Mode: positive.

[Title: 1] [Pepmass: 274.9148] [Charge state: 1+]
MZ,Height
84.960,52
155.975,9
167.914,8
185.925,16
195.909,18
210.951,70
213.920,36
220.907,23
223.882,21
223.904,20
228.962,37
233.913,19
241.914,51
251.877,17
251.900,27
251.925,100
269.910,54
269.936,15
Reads as inorganic or metal-containing ion. (p = 0.80). Eluted at 37 s.

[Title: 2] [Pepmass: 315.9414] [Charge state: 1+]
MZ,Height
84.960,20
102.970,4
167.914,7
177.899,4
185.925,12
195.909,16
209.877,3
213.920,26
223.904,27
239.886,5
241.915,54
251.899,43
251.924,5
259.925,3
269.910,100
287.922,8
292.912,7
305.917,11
Reads as inorganic or metal-containing ion. (p = 0.80). Eluted at 38 s.

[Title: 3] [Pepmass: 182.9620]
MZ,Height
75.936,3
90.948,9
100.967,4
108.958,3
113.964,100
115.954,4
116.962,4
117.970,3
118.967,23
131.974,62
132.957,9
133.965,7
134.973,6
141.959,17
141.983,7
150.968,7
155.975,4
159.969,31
Reads as inorganic or metal-containing ion. (p = 0.80). Eluted at 39 s.

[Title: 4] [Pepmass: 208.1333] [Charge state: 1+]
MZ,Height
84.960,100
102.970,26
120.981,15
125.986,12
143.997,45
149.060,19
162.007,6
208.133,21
Ion formula probably C12H18NO2+. Some main peaks are unassigned, so the spectrum may be mixed. Eluted at 41 s.

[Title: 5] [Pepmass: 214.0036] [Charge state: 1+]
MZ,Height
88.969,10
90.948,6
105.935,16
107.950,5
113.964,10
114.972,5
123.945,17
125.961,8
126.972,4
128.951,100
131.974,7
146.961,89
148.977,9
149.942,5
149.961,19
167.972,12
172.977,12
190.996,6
Reads as inorganic or metal-containing ion. (p = 0.80). Eluted at 41 s.

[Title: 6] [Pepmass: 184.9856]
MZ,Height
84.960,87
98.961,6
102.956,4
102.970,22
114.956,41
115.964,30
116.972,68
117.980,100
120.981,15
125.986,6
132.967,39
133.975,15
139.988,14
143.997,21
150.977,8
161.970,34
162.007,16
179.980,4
Reads as inorganic or metal-containing ion. (p = 0.80). Eluted at 41 s.

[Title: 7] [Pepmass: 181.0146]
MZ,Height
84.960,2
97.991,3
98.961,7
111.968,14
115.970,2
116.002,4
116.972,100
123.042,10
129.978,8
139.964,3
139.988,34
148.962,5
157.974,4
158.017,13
Reads as inorganic or metal-containing ion. (p = 0.80). Eluted at 43 s.

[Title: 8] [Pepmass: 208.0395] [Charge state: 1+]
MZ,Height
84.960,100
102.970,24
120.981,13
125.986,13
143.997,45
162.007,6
Reads as calcium adduct ion (CaC7H10N3O2+). (p = 0.80). Eluted at 44 s.

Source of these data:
Source given for the study: environmental samples
MS platform: Q Exactive
Sample: setting: oxycline; material: dissolved organic matter from seawater (PPL extract); extract: solid phase extraction (PPL), methanol; method: C18 reverse phase, Q Exactive, positive ESI
Project: Lab ETNP 2017 and 2018
